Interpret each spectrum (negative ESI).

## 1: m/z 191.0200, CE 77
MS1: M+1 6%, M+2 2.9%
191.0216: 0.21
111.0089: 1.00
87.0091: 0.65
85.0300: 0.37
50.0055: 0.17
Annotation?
Likely Citric acid, O=C(O)CC(O)(CC(=O)O)C(=O)O or a close isomer (C6H8O7, [M-H]-). Class: Carboxylic acids and derivatives. It comes off at 16.5 min.
Candidates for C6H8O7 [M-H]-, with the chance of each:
Citric acid, O=C(O)CC(O)(CC(=O)O)C(=O)O (0.48)
2-(dioxiran-3-ylmethyl)-2-hydroxybutanedioic acid, O=C(O)CC(O)(CC1OO1)C(=O)O (0.07)
2-(1-hydroperoxyethenyl)-2-hydroxybutanedioic acid, C=C(OO)C(O)(CC(=O)O)C(=O)O (0.03)
none of these (0.42)

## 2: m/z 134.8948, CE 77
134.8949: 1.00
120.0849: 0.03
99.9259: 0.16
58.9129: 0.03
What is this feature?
Reads as inorganic or metal-containing ion. This scan alone may not settle the call. It comes off at 16.5 min.

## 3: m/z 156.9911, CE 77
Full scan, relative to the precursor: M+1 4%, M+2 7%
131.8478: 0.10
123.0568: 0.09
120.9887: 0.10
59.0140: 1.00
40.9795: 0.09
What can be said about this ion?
Precursor loses H3PO4 to 59.0140. It comes off at 16.5 min.

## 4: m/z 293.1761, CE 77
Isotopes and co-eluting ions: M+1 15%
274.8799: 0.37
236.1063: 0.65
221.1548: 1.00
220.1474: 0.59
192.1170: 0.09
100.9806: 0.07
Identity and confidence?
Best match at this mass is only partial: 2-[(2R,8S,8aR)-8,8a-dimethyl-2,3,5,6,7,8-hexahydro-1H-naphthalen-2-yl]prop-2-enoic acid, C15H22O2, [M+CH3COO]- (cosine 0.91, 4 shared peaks). Candidate ion formulas, none certain: C17H25O4-, score 0.90. It comes off at 16.5 min.

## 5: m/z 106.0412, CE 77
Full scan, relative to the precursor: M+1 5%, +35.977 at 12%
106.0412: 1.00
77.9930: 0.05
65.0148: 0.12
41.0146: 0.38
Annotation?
Ion C5H4N3-, likely [M-H]- of C5H5N3; structure open. It comes off at 16.5 min.

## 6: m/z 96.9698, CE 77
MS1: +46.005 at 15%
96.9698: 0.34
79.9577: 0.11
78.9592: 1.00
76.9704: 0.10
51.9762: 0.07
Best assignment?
Best ion formula, uncertain: CH2ClO3-. This scan alone may not settle the call. It comes off at 16.5 min.
Candidates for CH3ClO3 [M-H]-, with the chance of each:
chloromethanetriol, OC(O)(O)Cl (0.22)
none of these (0.78)

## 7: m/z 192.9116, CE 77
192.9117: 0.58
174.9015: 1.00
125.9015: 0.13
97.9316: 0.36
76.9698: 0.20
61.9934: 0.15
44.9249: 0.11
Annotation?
Reads as inorganic or metal-containing ion. This scan alone may not settle the call. It comes off at 16.5 min.

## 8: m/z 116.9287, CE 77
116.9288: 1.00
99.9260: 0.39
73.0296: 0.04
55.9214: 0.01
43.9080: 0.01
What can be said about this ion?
Reads as inorganic or metal-containing ion. It comes off at 16.5 min.

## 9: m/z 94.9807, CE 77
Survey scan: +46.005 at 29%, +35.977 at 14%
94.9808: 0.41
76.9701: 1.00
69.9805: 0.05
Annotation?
Ion formula CH3O3S-; adduct and structure open. This scan alone may not settle the call. It comes off at 16.5 min.
Candidates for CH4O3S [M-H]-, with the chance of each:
Methanesulfonic acid, CS(=O)(=O)O (0.22)
C=S(=O)(O)O (0.05)
hydroxymethanesulfinic acid, O=S(O)CO (0.03)
none of these (0.70)

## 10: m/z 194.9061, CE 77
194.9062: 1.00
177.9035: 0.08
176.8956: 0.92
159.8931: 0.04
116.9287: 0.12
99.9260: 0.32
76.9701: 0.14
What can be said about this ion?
Reads as inorganic or metal-containing ion. It comes off at 16.5 min.

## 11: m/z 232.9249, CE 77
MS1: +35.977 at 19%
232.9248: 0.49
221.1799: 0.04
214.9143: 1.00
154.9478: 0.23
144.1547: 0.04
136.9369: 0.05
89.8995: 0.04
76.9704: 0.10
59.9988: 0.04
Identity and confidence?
Reads as inorganic or metal-containing ion. It comes off at 16.5 min.

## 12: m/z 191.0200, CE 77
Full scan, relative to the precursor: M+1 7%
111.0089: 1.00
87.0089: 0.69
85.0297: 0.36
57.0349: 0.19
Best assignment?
Likely Citric acid, O=C(O)CC(O)(CC(=O)O)C(=O)O or a close isomer (C6H8O7, [M-H]-). It comes off at 16.5 min.
Candidates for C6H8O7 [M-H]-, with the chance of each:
Citric acid, O=C(O)CC(O)(CC(=O)O)C(=O)O (0.47)
none of these (0.53)

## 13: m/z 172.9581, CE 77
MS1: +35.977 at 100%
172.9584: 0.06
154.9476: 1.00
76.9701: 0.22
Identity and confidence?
Reads as inorganic or metal-containing ion. It comes off at 16.5 min.

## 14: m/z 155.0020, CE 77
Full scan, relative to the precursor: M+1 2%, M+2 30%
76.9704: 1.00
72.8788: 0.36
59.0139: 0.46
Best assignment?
Best ion formula, uncertain: C3H7O5S-. It comes off at 16.5 min.
Candidates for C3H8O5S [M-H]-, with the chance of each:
methyl 2,2-dihydroxyethanesulfonate, COS(=O)(=O)CC(O)O (0.14)
none of these (0.86)

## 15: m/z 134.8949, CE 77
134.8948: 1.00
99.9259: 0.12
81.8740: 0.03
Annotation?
Reads as inorganic or metal-containing ion. This scan alone may not settle the call. It comes off at 16.5 min.

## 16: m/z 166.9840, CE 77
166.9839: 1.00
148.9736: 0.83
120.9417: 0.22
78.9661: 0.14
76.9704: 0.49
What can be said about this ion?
Reads as inorganic or metal-containing ion. It comes off at 16.6 min.

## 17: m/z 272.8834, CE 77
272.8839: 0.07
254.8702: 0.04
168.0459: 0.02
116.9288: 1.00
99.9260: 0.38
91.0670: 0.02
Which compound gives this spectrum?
Reads as inorganic or metal-containing ion. This scan alone may not settle the call. It comes off at 16.6 min.

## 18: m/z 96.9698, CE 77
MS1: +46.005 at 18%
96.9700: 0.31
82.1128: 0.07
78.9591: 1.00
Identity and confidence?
Best ion formula, uncertain: CH2ClO3-. This scan alone may not settle the call. It comes off at 16.6 min.
Candidates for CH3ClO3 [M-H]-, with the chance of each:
chloromethanetriol, OC(O)(O)Cl (0.21)
none of these (0.79)

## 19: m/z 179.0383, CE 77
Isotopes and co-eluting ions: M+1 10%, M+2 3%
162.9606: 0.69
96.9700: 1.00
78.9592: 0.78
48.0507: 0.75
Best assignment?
Reads as inorganic or metal-containing ion. It comes off at 16.6 min.

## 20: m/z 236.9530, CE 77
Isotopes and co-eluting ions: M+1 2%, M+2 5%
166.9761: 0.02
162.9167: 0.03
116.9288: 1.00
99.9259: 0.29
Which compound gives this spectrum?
Reads as metal adduct ion. It comes off at 16.6 min.

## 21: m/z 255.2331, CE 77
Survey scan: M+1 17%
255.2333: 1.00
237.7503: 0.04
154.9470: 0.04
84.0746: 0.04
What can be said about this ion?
Ion formula C16H31O2-; adduct and structure open. It comes off at 16.6 min.

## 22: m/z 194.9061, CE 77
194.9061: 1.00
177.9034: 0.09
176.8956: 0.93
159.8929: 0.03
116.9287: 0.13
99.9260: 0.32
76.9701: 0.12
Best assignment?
Reads as inorganic or metal-containing ion. It comes off at 16.6 min.

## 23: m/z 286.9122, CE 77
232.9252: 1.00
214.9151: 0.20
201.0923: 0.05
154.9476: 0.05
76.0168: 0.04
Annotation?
Reads as inorganic or metal-containing ion. This scan alone may not settle the call. It comes off at 16.6 min.

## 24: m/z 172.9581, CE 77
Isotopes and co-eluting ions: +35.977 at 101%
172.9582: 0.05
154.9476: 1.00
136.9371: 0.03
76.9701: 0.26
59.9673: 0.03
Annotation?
Best ion formula, uncertain: C2H5O5S2-. This ion alone may not settle the call. It comes off at 16.6 min.

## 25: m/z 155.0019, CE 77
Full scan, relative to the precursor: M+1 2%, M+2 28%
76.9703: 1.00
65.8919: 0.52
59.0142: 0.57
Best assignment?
Best ion formula, uncertain: C3H7O5S-. It comes off at 16.6 min.
Candidates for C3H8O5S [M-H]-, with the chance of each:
methyl 2,2-dihydroxyethanesulfonate, COS(=O)(=O)CC(O)O (0.11)
none of these (0.89)

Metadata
Sample origin: Escherichia coli
Mass spectrometer: Thermo Orbitrap Exploris 240
Dose: 4x MIC
Strain: clinical isolate
Time: 0 h
Material: bacterial cell pellet
Data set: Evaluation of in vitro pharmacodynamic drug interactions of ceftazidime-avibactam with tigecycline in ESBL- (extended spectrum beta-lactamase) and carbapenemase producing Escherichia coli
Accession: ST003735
